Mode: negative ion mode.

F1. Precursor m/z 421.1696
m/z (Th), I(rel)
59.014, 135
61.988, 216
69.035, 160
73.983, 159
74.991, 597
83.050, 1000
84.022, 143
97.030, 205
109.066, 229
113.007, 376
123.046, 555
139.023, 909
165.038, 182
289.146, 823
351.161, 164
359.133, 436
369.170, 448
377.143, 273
Candidate ion formulas, none certain: C22H29O6S- (93% of fragment height). If C22H29O6S-: main product ions: 377.143 C20H25O5S-, 369.170 C22H25O5-, 359.133 C20H23O4S-, 351.161 C22H23O4-, 289.146 C17H21O4-, 165.038 C9H9OS-, 139.023 C7H7OS-, 123.046 C7H7O2-, 113.007 C5H5OS-, 109.066 C7H9O-, 97.030 C5H5O2-, 83.050 C5H7O-, 74.991 C2H3OS-, 69.035 C4H5O-, 59.014 C2H3O2-. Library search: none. CE 27.5.

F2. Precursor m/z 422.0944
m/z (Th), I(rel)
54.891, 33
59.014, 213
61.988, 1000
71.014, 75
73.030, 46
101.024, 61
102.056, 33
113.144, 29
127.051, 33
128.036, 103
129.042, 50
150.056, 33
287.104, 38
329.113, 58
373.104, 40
Fragments with one fitting formula: 128.036 C5H6NO3-, 101.024 C4H5O3-, 71.014 C3H3O2-, 59.014 C2H3O2-. Candidate ion formulas, none certain: C18H21N3O5PS- (87% of fragment height). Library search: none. CE 27.5.

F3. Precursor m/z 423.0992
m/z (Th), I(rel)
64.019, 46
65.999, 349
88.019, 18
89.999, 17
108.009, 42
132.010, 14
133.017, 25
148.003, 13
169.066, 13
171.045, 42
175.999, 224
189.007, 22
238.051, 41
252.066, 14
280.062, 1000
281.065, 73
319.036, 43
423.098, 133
Candidate ion formulas, none certain: C17H19N4O7S- (98% of fragment height). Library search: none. CE 27.5.

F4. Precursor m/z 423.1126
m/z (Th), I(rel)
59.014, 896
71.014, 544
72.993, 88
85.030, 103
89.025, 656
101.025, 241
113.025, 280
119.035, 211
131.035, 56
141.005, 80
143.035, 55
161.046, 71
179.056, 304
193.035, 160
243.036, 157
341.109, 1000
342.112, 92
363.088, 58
Fragments with one fitting formula: 161.046 C6H9O5-, 143.035 C6H7O4-, 131.035 C5H7O4-, 119.035 C4H7O4-, 113.025 C5H5O3-, 101.025 C4H5O3-, 89.025 C3H5O3-, 85.030 C4H5O2-, 72.993 C2HO3-, 71.014 C3H3O2-, 59.014 C2H3O2-. Commonly read as 113.025 (hexuronic acid or hexose fragment), 89.025 (lactate), though other structures fit. No formula scored well. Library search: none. CE 27.5.

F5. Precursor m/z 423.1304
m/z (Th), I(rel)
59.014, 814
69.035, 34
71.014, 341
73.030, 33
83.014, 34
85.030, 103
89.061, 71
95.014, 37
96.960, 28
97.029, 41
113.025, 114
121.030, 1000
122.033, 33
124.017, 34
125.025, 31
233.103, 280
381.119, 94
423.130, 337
Likely formula C20H24O10 ([M-H]-, ion C20H23O10-). (p = 0.89). CE 27.5.
Annotated peaks: 423.130 C20H23O10- (precursor); 381.119 C18H21O9- (C2H2O lost); 233.103 C10H17O6- (C10H6O4 lost); 121.030 C7H5O2-; 113.025 C5H5O3-; 97.029 C5H5O2-; 89.061 C4H9O2-; 85.030 C4H5O2-; 71.014 C3H3O2-; 59.014 C2H3O2-

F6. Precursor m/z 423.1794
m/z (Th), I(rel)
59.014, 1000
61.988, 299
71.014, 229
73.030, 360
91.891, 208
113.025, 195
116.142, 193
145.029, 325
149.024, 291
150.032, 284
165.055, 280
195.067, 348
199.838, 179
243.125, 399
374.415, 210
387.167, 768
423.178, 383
Candidate ion formulas, none certain: C18H32O9P- (69% of fragment height). If C18H32O9P-: peaks explained: 243.125 C12H19O5-, 195.067 C10H11O4-, 149.024 C8H5O3-, 145.029 C9H5O2-, 113.025 C5H5O3-, 73.030 C3H5O2-, 71.014 C3H3O2-, 59.014 C2H3O2-. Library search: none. CE 27.5.

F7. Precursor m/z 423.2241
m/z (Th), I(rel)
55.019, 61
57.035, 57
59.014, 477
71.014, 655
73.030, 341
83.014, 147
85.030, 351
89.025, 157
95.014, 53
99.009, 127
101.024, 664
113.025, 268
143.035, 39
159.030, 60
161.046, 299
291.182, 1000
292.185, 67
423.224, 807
Tentatively CCCCCCCCOC1OC(COC2OCC(O)C(O)C2O)C(O)C(O)C1O or a related isomer (C19H36O10, [M-H]-). Class: Fatty Acyls. (p = 0.70). CE 27.5.
Annotated peaks: 423.224 C19H35O10- (precursor); 291.182 C14H27O6- (C5H8O4 lost); 161.046 C6H9O5-; 159.030 C6H7O5-; 113.025 C5H5O3-; 101.024 C4H5O3-; 99.009 C4H3O3-; 95.014 C5H3O2-; 89.025 C3H5O3-; 85.030 C4H5O2-; 83.014 C4H3O2-; 73.030 C3H5O2-; 71.014 C3H3O2-; 59.014 C2H3O2-; 57.035 C3H5O-; 55.019 C3H3O-

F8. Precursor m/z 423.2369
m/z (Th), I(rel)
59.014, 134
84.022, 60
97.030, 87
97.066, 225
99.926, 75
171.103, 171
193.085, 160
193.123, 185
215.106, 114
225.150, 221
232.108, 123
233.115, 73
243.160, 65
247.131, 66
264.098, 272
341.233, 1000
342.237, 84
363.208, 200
Fragments with one fitting formula: 171.103 C9H15O3-, 97.066 C6H9O-, 97.030 C5H5O2-, 59.014 C2H3O2-. No formula scored well. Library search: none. CE 27.5.

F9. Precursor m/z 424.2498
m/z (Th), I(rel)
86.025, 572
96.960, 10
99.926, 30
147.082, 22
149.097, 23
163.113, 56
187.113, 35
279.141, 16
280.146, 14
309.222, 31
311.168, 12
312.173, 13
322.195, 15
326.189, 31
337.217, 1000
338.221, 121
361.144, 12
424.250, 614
Ion formula probably C26H34NO4-. (p = 0.80). CE 27.5.
Annotated peaks: 424.250 C26H34NO4- (precursor); 337.217 C23H29O2- (C3H5NO2 lost); 163.113 C11H15O-; 86.025 C3H4NO2-

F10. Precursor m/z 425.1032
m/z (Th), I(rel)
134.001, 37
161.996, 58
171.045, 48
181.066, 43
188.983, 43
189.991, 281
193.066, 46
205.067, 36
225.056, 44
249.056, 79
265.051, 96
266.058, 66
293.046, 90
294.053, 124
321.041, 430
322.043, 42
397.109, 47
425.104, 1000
Ion formula probably C26H17O6-. (p = 0.81). CE 27.5.
Annotated peaks: 425.104 C26H17O6- (precursor); 397.109 C25H17O5- (CO lost); 294.053 C17H10O5-•; 293.046 C17H9O5- (C9H8O lost); 266.058 C16H10O4-•; 265.051 C16H9O4- (C10H8O2 lost); 249.056 C16H9O3- (C10H8O3 lost); 225.056 C14H9O3-; 205.067 C15H9O-; 193.066 C14H9O-; 181.066 C13H9O-; 171.045 C11H7O2-

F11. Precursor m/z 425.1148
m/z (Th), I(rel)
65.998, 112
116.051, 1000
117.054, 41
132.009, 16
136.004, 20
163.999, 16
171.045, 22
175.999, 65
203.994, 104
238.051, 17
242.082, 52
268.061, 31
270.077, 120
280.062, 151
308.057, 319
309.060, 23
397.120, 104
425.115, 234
Ion formula probably C25H17N2O5-. (p = 0.67). CE 27.5.
Annotated peaks: 425.115 C25H17N2O5- (precursor); 397.120 C24H17N2O4- (CO lost); 308.057 C17H10NO5- (C8H7N lost); 280.062 C16H10NO4- (C9H7NO lost); 270.077 C15H12NO4- (C10H5NO lost); 116.051 C8H6N-; 65.998 C3NO-

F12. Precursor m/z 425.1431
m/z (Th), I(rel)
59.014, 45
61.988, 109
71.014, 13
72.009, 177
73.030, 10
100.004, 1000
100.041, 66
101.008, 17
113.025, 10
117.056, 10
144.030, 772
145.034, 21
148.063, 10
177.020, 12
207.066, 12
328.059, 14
Fragments with one fitting formula: 144.030 C5H6NO4-, 100.041 C4H6NO2-, 100.004 C3H2NO3-, 72.009 C2H2NO2-. No formula scored well. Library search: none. CE 27.5.

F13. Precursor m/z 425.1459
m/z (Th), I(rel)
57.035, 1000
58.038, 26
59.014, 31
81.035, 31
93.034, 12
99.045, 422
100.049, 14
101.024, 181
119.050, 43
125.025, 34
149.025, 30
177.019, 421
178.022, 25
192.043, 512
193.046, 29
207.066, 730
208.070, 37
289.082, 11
Ion formula probably C20H25O10-. (p = 0.81). CE 27.5.
Annotated peaks: 207.066 C11H11O4-; 192.043 C10H8O4-•; 177.019 C9H5O4-; 119.050 C8H7O-; 101.024 C4H5O3-; 99.045 C5H7O2-; 57.035 C3H5O-

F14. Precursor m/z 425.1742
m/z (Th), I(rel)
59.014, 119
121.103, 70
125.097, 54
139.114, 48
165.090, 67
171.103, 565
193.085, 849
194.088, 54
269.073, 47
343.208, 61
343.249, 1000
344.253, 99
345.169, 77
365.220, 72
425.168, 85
Fragments with one fitting formula: 171.103 C9H15O3-, 125.097 C8H13O-, 121.103 C9H13-, 59.014 C2H3O2-. No formula scored well. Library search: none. CE 27.5.

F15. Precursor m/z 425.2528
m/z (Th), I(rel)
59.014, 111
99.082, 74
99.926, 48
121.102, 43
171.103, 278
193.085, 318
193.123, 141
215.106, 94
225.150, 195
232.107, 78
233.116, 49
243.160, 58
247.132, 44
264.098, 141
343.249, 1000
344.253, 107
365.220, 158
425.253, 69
Fragments with one fitting formula: 171.103 C9H15O3-, 99.082 C6H11O-, 59.014 C2H3O2-. No formula scored well. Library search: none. CE 27.5.

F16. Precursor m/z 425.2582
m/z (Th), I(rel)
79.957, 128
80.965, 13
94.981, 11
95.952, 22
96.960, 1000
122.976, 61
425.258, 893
Tentatively 2-[2-(2-tetradecoxyethoxy)ethoxy]ethyl hydrogen sulfate, CCCCCCCCCCCCCCOCCOCCOCCOS(=O)(=O)O or a related isomer (C20H42O7S, [M-H]-). Class: Organic sulfuric acids and derivatives. (p = 0.51). CE 27.5.
Annotated peaks: 425.258 C20H41O7S- (precursor); 122.976 C2H3O4S-; 96.960 HO4S-
Ranked candidates for C20H42O7S [M-H]-: 2-[2-(2-tetradecoxyethoxy)ethoxy]ethyl hydrogen sulfate, CCCCCCCCCCCCCCOCCOCCOCCOS(=O)(=O)O, p=0.51; other, p=0.49

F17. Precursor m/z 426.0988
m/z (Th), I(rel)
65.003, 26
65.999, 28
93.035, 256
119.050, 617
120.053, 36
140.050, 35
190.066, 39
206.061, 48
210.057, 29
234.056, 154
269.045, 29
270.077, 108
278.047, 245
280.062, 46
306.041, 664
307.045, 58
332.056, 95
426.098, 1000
Candidate ion formulas, none certain: C25H16NO6- (88% of fragment height); C17H20N3O8S- (94% of fragment height). If right, neutral C25H17NO6, [M-H]-. If C25H16NO6-: fragments: 332.056 C19H10NO5-, 280.062 C16H10NO4-, 269.045 C15H9O5-, 234.056 C15H8NO2-, 210.057 C13H8NO2-, 206.061 C14H8NO-, 190.066 C14H8N-, 140.050 C10H6N-, 119.050 C8H7O-, 93.035 C6H5O-, 65.999 C3NO-. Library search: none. CE 27.5.

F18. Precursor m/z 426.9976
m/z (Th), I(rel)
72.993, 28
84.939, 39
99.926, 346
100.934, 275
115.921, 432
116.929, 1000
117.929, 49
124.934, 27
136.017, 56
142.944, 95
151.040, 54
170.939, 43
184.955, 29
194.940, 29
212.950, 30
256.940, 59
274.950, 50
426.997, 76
Reads as inorganic or metal-containing ion. (p = 0.65). CE 27.5.

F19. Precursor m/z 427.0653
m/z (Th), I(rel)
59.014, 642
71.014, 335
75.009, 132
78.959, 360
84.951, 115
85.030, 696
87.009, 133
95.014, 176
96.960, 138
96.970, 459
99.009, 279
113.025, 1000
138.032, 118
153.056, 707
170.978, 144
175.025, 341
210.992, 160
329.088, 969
Mass differences fit H3PO4 to 329.088. Candidate ion formulas, none certain: C14H20O13P- (90% of fragment height). If right, neutral C14H21O13P, [M-H]-. If C14H20O13P-: peaks explained: 329.088 C14H17O9-, 175.025 C6H7O6-, 170.978 C2H3O9-, 153.056 C8H9O3-, 113.025 C5H5O3-, 99.009 C4H3O3-, 96.970 H2O4P-, 95.014 C5H3O2-, 87.009 C3H3O3-, 85.030 C4H5O2-, 78.959 O3P-, 75.009 C2H3O3-, 71.014 C3H3O2-, 59.014 C2H3O2-. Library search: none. CE 27.5.

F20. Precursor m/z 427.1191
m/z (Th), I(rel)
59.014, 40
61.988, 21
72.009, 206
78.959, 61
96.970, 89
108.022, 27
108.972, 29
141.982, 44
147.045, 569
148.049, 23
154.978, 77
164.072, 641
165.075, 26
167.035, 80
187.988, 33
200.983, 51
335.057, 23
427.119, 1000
Fragments with one fitting formula: 72.009 C2H2NO2-, 59.014 C2H3O2-. No formula scored well. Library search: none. CE 27.5.

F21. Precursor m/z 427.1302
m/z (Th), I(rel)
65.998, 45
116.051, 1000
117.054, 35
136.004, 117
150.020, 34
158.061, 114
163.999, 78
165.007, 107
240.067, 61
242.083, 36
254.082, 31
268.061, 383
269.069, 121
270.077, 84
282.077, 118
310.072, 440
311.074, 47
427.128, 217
Ion formula probably C25H19N2O5-. (p = 0.83). CE 27.5.
Annotated peaks: 427.128 C25H19N2O5- (precursor); 310.072 C17H12NO5- (C8H7N lost); 282.077 C16H12NO4- (C9H7NO lost); 270.077 C15H12NO4- (C10H7NO lost); 269.069 C15H11NO4-•; 268.061 C15H10NO4- (C10H9NO lost); 240.067 C14H10NO3- (C11H9NO2 lost); 158.061 C10H8NO-; 116.051 C8H6N-; 65.998 C3NO-

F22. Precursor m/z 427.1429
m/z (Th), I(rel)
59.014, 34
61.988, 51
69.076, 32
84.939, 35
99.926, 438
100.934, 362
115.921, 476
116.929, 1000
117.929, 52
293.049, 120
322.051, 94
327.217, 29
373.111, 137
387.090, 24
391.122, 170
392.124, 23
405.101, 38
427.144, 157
Mass differences fit 2 H2O to 391.122, 3 H2O to 373.111. No formula scored well. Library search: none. CE 27.5.

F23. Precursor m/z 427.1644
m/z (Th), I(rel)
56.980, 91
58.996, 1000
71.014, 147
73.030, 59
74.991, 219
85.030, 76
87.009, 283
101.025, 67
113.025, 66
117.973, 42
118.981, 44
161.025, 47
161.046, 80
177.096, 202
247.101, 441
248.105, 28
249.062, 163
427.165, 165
Mass differences fit C6H12O6 to 247.101. Fragments with one fitting formula: 161.046 C6H9O5-, 113.025 C5H5O3-, 101.025 C4H5O3-, 87.009 C3H3O3-, 85.030 C4H5O2-, 73.030 C3H5O2-, 71.014 C3H3O2-. Candidate ion formulas, none certain: C17H31O10S- (98% of fragment height). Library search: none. CE 27.5.

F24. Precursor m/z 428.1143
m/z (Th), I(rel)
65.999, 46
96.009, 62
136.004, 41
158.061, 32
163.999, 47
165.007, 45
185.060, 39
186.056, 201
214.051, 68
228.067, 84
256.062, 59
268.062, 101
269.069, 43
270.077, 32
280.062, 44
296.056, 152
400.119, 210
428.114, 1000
Ion formula probably C25H18NO6-. (p = 0.84). CE 27.5.
Annotated peaks: 428.114 C25H18NO6- (precursor); 400.119 C24H18NO5- (CO lost); 296.056 C16H10NO5- (C9H8O lost); 280.062 C16H10NO4- (C9H8O2 lost); 270.077 C15H12NO4- (C10H6O2 lost); 269.069 C15H11NO4-•; 268.062 C15H10NO4- (C10H8O2 lost); 256.062 C14H10NO4- (C11H8O2 lost); 228.067 C13H10NO3-; 214.051 C12H8NO3-; 186.056 C11H8NO2-; 185.060 C12H9O2-; 158.061 C10H8NO-; 96.009 C4H2NO2-; 65.999 C3NO-

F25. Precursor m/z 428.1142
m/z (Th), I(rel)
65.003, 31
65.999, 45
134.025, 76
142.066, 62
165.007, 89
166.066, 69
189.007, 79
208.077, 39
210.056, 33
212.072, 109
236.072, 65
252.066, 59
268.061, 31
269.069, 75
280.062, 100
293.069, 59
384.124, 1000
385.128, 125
Likely formula C25H19NO6 ([M-H]-, ion C25H18NO6-). (p = 0.78). CE 27.5.
Annotated peaks: 384.124 C24H18NO4- (CO2 lost); 280.062 C16H10NO4- (C9H8O2 lost); 252.066 C15H10NO3- (C10H8O3 lost); 236.072 C15H10NO2- (C10H8O4 lost); 212.072 C13H10NO2-; 166.066 C12H8N-; 142.066 C10H8N-; 134.025 C7H4NO2-; 65.999 C3NO-

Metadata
Study organism: Scutellaria barbata
MS platform: Q Exactive
Data set: Reference metabolome of Scutellaria barbata, several tissues, redundant spectra removed
